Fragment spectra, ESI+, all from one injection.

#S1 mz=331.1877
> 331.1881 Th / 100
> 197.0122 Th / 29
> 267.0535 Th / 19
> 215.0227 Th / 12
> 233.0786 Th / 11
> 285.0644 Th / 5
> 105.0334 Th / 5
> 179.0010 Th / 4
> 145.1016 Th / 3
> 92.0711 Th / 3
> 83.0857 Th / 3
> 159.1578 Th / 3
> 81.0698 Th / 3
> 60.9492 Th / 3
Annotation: The ion is C18H28NaO4+. Another ion of the same compound would help confirm this. tR 4.8 min.

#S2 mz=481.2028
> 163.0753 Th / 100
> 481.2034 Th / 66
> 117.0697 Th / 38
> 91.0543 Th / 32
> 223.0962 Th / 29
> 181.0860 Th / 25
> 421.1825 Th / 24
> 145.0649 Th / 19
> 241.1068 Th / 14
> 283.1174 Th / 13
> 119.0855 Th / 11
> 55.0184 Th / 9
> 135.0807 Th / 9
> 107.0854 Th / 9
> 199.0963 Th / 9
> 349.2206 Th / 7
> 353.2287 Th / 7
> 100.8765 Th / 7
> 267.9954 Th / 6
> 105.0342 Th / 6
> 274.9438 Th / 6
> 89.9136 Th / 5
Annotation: Neutral losses: C2H4O2 to 421.1825. Ranked ion formulas (unconfirmed): C19H33N2O12+ (80% of fragment height). If right, neutral C19H32N2O12, [M+H]+. Under C19H33N2O12+: main product ions: 223.0962 C12H15O4+, 163.0753 C10H11O2+, 117.0697 C9H9+, 91.0543 C7H7+. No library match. tR 4.8 min.

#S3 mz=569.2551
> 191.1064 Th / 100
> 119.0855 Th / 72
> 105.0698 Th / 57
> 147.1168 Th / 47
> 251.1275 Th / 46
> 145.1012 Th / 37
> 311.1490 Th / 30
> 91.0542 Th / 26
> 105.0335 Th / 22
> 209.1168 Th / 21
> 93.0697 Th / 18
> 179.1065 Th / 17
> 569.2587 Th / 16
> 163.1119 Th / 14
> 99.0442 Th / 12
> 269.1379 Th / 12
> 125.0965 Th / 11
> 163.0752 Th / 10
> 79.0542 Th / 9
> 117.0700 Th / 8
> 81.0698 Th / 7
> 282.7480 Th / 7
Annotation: Small ions: 147.1168 C11H15+, 145.1012 C11H13+, 119.0855 C9H11+, 105.0698 C8H9+, 91.0542 C7H7+. No confident formula. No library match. tR 4.9 min.

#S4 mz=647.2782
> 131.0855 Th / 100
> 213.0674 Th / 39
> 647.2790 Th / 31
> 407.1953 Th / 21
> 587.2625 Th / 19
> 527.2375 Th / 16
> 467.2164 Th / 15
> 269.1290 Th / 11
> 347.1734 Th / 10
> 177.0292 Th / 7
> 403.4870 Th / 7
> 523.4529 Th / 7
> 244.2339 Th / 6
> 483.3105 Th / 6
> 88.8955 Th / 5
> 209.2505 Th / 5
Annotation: Neutral losses: C6H12O6 to 467.2164. Small ions: 131.0855 C10H11+. No confident formula. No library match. tR 4.9 min.

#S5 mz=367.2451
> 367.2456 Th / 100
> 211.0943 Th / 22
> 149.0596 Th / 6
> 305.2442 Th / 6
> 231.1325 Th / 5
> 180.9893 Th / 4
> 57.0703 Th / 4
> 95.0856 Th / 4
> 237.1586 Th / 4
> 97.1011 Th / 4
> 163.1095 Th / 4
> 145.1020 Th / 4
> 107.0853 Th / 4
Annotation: Peaks explained: 305.2442 C18H34NaO2+, 211.0943 C9H16NaO4+, 149.0596 C9H9O2+, 97.1011 C7H13+, 95.0856 C7H11+, 57.0703 C4H9+. Likely formula C19H36O5 ([M+Na]+, ion C19H36NaO5+). Class: Fatty Acyls. Confidence 0.76. tR 5.0 min.

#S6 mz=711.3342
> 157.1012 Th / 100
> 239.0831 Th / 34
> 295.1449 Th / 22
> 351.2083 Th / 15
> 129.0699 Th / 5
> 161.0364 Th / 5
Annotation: Small ions: 157.1012 C12H13+, 129.0699 C10H9+. No confident formula. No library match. tR 5.0 min.

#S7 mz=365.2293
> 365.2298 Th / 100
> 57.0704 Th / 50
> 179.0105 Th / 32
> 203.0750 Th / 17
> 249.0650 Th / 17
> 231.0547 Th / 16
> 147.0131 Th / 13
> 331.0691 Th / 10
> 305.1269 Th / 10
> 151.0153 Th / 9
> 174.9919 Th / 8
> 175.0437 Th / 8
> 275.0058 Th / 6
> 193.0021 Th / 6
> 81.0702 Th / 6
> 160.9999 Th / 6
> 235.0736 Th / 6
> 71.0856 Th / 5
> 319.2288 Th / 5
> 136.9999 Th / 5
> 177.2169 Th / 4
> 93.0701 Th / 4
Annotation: Ion formula probably C19H34NaO5+. This scan alone may not settle the call. tR 5.1 min.

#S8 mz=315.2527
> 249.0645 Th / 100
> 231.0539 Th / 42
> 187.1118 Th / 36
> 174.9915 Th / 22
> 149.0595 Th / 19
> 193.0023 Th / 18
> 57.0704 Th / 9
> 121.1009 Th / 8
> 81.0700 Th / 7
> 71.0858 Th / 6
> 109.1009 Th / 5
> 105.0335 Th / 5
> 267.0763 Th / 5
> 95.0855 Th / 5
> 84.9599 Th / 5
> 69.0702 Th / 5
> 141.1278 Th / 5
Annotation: Ion formula probably C18H35O4+. This scan alone may not settle the call. Some main peaks are unassigned, so the spectrum may be mixed. tR 5.1 min.

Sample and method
Source: Homo sapiens
Mass spectrometer: Q Exactive
Time: day 21
Treatment: bacteriophage therapy with antibiotics
Extract: ethanol-water (1:1)
Material: nasal cavity swab
Method: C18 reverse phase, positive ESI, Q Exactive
Clinical group: Staphylococcus aureus device infection
Title: Bacteriophage
Tags: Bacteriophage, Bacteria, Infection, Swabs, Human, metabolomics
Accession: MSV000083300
